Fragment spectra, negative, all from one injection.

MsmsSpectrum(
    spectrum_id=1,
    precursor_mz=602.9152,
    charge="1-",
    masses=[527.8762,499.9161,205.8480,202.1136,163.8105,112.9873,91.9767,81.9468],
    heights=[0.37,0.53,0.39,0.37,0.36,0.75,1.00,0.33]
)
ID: Reads as inorganic or metal-containing ion. It comes off at 1461 s. Energy setting: 27.5.

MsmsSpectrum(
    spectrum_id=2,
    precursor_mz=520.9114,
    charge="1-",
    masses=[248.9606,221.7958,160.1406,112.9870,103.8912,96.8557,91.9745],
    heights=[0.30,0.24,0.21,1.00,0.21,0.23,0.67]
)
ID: Reads as inorganic or metal-containing ion. It comes off at 1461 s. Energy setting: 27.5.

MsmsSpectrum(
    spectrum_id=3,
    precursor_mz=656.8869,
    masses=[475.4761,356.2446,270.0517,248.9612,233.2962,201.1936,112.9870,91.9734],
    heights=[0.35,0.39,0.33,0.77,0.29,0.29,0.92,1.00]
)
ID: Reads as inorganic or metal-containing ion. A better scan would help confirm this. It comes off at 1544 s. Energy setting: 27.5.

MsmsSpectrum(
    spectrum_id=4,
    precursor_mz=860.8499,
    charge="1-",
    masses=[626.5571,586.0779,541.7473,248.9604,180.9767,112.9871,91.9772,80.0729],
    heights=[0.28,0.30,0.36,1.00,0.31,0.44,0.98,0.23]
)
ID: Reads as salt cluster ion (C13H9O22F6Na10-). It comes off at 1477 s. Energy setting: 27.5.

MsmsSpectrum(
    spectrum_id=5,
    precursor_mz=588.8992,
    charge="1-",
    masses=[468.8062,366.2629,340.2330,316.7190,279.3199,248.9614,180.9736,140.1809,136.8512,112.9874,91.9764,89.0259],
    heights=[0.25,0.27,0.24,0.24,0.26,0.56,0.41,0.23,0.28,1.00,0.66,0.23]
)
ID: Reads as inorganic or metal-containing ion. It comes off at 1455 s. Energy setting: 27.5.

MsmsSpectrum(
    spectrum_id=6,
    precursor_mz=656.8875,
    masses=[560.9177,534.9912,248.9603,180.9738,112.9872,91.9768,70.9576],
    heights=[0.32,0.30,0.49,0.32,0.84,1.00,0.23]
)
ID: Reads as inorganic or metal-containing ion. It comes off at 1459 s. Energy setting: 27.5.

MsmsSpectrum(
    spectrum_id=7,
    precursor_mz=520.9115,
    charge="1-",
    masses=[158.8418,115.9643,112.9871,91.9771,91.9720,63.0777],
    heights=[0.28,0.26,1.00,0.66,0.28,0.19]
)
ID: Reads as inorganic or metal-containing ion. A better scan would help confirm this. It comes off at 1482 s. Energy setting: 27.5.

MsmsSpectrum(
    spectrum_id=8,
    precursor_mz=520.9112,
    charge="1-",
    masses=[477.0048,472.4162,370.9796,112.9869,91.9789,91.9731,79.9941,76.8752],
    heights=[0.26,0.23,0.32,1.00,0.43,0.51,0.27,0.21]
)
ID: Reads as inorganic or metal-containing ion. A better scan would help confirm this. It comes off at 1503 s. Energy setting: 27.5.

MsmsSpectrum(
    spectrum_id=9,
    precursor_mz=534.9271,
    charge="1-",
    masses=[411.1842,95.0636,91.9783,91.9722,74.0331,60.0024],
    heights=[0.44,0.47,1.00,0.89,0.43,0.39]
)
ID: Reads as inorganic or metal-containing ion. A better scan would help confirm this. It comes off at 1455 s. Energy setting: 27.5.

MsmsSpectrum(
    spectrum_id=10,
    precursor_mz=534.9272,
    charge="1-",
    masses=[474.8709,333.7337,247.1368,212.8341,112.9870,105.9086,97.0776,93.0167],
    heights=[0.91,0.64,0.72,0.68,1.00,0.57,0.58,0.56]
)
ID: Reads as inorganic or metal-containing ion. It comes off at 1498 s. Energy setting: 27.5.

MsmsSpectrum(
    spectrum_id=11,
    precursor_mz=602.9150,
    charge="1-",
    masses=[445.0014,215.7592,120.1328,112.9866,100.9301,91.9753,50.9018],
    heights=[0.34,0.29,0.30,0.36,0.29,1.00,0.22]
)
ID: Reads as inorganic or metal-containing ion. It comes off at 1525 s. Energy setting: 27.5.

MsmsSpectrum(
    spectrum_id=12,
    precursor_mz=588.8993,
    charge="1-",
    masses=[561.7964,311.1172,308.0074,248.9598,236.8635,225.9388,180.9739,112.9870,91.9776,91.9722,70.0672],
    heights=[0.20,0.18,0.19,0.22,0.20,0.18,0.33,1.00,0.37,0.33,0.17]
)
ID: Reads as inorganic or metal-containing ion. It comes off at 1519 s. Energy setting: 27.5.

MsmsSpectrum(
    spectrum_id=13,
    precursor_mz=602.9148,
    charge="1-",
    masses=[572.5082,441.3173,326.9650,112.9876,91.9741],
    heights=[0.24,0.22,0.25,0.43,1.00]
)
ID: Reads as inorganic or metal-containing ion. It comes off at 1503 s. Energy setting: 27.5.

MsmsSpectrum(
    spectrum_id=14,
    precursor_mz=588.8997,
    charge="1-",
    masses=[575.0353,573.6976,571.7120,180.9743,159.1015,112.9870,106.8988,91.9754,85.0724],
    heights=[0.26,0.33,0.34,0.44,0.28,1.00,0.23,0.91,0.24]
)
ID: Reads as inorganic or metal-containing ion. It comes off at 1476 s. Energy setting: 27.5.

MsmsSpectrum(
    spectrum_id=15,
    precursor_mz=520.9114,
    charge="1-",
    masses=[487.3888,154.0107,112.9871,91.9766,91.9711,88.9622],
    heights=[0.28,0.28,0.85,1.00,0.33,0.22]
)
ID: Reads as inorganic or metal-containing ion. A better scan would help confirm this. It comes off at 1524 s. Energy setting: 27.5.

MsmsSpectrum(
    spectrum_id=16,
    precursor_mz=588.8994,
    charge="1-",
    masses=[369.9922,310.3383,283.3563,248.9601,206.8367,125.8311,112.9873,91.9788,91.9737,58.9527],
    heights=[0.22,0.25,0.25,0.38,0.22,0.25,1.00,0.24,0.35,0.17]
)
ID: Reads as inorganic or metal-containing ion. It comes off at 1539 s. Energy setting: 27.5.

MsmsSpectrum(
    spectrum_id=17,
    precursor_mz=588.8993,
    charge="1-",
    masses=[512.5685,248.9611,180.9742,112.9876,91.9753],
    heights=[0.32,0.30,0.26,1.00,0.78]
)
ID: Reads as inorganic or metal-containing ion. It comes off at 1497 s. Energy setting: 27.5.

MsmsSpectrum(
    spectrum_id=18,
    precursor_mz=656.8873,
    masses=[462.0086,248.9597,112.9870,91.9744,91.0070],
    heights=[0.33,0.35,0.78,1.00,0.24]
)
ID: Reads as inorganic or metal-containing ion. It comes off at 1502 s. Energy setting: 27.5.

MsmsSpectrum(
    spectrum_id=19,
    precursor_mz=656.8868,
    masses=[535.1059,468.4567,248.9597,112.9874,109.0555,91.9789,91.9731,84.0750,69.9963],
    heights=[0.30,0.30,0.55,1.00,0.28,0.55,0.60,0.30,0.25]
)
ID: Reads as inorganic or metal-containing ion. It comes off at 1481 s. Energy setting: 27.5.

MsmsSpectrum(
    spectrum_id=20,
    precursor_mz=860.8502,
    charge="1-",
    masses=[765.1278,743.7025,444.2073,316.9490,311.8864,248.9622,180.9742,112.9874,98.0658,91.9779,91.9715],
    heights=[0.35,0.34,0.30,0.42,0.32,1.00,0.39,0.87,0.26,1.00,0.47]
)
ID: Reads as salt cluster ion (C13H13O26Na12-). It comes off at 1504 s. Energy setting: 27.5.

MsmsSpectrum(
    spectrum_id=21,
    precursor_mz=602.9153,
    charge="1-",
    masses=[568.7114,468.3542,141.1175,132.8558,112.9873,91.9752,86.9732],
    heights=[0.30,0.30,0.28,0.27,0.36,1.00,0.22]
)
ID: Reads as inorganic or metal-containing ion. It comes off at 1483 s. Energy setting: 27.5.

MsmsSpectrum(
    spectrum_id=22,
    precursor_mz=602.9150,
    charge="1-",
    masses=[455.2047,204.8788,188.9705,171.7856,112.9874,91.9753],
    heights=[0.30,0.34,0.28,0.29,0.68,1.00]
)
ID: Reads as inorganic or metal-containing ion. It comes off at 1546 s. Energy setting: 27.5.

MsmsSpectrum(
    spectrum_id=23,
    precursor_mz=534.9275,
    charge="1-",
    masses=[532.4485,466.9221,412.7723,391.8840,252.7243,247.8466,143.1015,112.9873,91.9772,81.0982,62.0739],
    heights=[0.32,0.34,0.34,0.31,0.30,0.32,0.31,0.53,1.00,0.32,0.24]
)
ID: Reads as inorganic or metal-containing ion. It comes off at 1477 s. Energy setting: 27.5.

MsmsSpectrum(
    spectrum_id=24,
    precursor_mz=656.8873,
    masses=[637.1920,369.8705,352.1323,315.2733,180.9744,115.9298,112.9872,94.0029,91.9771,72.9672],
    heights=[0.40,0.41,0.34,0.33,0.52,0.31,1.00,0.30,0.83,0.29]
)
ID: Reads as inorganic or metal-containing ion. It comes off at 1523 s. Energy setting: 27.5.

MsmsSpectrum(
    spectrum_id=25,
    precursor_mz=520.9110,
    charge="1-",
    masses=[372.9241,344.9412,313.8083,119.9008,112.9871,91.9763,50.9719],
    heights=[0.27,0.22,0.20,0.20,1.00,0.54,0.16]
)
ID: Reads as inorganic or metal-containing ion. It comes off at 1545 s. Energy setting: 27.5.

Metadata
Organism or sample type: Mus musculus
MS platform: Thermo Q Exactive Orbitrap
Run details: treatment: dimethyl fumarate; material: blood plasma; medium: high-fat diet; chromatography: Reversed phase; Thermo Acclaim C30 (150 x 2.1mm,3um); sample source: Plasma; diet: HFD
Study: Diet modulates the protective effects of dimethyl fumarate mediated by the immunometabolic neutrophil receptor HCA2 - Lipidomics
